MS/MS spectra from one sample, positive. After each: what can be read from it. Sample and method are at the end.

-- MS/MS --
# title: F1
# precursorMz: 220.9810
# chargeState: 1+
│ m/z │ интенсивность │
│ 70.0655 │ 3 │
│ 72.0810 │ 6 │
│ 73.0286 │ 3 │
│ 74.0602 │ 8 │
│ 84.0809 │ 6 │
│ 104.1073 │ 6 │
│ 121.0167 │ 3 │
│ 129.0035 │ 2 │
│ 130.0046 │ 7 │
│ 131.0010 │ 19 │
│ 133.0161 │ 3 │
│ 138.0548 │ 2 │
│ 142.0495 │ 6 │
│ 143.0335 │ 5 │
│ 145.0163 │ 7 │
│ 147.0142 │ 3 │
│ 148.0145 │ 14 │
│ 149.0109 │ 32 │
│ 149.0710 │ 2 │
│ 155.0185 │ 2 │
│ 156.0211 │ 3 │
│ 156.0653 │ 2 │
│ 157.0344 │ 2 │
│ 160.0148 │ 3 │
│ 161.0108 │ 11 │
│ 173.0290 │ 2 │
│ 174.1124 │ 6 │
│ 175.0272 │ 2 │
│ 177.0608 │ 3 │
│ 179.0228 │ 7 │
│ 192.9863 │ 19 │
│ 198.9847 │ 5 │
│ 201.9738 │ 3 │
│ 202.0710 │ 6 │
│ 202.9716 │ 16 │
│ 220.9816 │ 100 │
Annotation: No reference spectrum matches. Formula: undetermined. Neutral losses: H2O to 202.9716, CO to 192.9863. Retention time: 0.2 min.

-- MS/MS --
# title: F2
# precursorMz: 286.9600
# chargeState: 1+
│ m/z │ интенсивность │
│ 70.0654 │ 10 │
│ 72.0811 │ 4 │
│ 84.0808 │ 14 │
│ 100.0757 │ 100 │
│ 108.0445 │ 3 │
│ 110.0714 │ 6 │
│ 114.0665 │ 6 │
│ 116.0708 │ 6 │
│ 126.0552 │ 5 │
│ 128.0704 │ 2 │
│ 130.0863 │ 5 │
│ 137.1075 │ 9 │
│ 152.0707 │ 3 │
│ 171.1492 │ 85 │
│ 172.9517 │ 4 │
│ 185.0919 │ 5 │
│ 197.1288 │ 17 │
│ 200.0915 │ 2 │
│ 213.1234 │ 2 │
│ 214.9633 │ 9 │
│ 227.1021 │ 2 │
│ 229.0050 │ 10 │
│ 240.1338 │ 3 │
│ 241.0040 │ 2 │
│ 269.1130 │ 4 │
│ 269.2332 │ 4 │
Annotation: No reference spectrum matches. Formula: undetermined. By mass alone: 84.0808 C5H10N+, 70.0654 C4H8N+. Retention time: 0.3 min.

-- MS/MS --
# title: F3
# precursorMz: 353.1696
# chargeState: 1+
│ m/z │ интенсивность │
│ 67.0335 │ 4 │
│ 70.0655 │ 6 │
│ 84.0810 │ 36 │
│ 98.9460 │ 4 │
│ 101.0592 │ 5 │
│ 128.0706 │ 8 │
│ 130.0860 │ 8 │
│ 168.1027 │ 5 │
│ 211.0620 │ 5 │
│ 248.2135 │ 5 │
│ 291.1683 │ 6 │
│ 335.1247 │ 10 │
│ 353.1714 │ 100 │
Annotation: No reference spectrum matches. Formula candidates: C17H25N2O6+ (65% of fragment height). By mass alone: 168.1027 C9H14NO2+, 128.0706 C6H10NO2+, 84.0810 C5H10N+, 70.0655 C4H8N+. Possible markers: 84.0810 (lysine or pipecolate immonium), 70.0655 (proline immonium). Retention time: 0.5 min.

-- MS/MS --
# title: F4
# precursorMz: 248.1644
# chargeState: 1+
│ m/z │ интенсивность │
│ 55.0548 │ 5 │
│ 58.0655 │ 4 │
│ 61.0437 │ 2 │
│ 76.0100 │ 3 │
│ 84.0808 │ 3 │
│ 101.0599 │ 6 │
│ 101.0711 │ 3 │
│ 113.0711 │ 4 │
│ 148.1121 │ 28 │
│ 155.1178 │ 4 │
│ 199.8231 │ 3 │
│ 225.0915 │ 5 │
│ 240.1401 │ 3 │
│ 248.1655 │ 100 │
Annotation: Tentative composition C15H22NO2+. Confidence 0.89. Retention time: 2.4 min.
Peak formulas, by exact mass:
  55.0548: C4H7+
  58.0655: C3H8N+
  84.0808: C5H10N+
  101.0599: C5H9O2+
  148.1121: C10H14N+
  248.1655: C15H22NO2+ (precursor)

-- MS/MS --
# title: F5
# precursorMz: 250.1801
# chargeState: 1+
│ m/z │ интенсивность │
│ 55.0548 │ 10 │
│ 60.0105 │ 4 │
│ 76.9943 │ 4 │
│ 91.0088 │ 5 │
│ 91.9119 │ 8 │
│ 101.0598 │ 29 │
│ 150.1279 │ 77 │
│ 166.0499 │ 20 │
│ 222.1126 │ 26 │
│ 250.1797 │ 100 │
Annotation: Tentative composition C15H24NO2+. Another ion of the same compound would help confirm this. Confidence 0.74. Retention time: 2.9 min.
Peak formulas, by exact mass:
  55.0548: C4H7+
  101.0598: C5H9O2+
  150.1279: C10H16N+
  250.1797: C15H24NO2+ (precursor)

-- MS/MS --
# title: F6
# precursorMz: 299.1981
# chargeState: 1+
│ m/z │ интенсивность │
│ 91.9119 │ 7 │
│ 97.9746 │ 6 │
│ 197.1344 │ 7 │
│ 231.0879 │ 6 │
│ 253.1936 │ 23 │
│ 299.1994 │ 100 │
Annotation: Tentative composition C18H28NaO2+. Retention time: 3.5 min.

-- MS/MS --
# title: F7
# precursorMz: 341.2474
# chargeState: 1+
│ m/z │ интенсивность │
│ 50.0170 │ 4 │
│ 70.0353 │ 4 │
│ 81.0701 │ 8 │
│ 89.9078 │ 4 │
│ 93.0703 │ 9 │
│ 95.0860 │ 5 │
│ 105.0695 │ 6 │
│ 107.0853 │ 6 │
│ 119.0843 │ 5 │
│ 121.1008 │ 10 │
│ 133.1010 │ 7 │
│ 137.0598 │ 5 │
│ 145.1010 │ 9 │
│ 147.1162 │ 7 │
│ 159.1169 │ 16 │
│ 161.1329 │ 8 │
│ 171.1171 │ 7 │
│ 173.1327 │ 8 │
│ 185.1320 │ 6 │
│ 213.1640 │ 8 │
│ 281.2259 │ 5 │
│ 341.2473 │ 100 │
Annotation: Ion C23H33O2+, likely [M+H-2H2O]+ of C23H36O4; structure open. Likely class: Steroids and steroid derivatives. Confidence 0.87. Retention time: 4.2 min.
Candidates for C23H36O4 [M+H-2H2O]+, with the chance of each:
  0.08 CC(CC(=O)O)C1CCC2C3C=CC4CC(O)CCC4(C)C3CC(O)C12C
  0.05 CC(CC(=O)O)C1C=CC2C3C(O)CC4CC(O)CCC4(C)C3CCC12C (in silico)
  0.87 something else
Peak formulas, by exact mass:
  81.0701: C6H9+
  93.0703: C7H9+
  95.0860: C7H11+
  105.0695: C8H9+
  107.0853: C8H11+
  121.1008: C9H13+
  133.1010: C10H13+
  137.0598: C8H9O2+
  145.1010: C11H13+
  147.1162: C11H15+
  159.1169: C12H15+
  161.1329: C12H17+
  171.1171: C13H15+
  173.1327: C13H17+
  185.1320: C14H17+
  213.1640: C16H21+
  281.2259: C21H29+
  341.2473: C23H33O2+ (precursor)

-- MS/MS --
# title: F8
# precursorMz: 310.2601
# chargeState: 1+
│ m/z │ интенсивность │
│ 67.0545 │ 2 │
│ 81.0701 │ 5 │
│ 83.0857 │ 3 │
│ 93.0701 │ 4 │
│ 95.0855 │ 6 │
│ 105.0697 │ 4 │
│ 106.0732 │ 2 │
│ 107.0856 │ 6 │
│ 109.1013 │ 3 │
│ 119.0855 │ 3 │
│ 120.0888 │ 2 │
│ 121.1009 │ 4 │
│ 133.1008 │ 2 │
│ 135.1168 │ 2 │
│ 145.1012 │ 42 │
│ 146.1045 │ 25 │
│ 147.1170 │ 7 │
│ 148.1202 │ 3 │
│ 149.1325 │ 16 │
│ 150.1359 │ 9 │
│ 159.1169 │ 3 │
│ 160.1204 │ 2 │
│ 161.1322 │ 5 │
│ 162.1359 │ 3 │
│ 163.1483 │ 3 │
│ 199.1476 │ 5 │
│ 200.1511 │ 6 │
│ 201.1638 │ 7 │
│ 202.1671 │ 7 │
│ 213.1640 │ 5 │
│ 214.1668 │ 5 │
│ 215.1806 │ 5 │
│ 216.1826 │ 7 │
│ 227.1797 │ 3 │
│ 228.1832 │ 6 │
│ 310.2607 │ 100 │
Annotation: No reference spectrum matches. Formula: undetermined. By mass alone: 109.1013 C8H13+, 107.0856 C8H11+, 105.0697 C8H9+, 95.0855 C7H11+, 93.0701 C7H9+, 83.0857 C6H11+, 81.0701 C6H9+, 67.0545 C5H7+. Retention time: 5.4 min.

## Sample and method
Sample origin: Mus musculus
Mass spectrometer: Q Exactive
Social defeat: SHC
Setting: normal light:dark cycle
Strain: C57BL/6N
Treatment: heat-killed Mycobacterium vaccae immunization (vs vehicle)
Material: feces
Time: day 48
Method: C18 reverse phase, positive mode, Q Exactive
Latitude and longitude as deposited: 40.10 N, 107.25 W
Title: ONR Primary - Stool
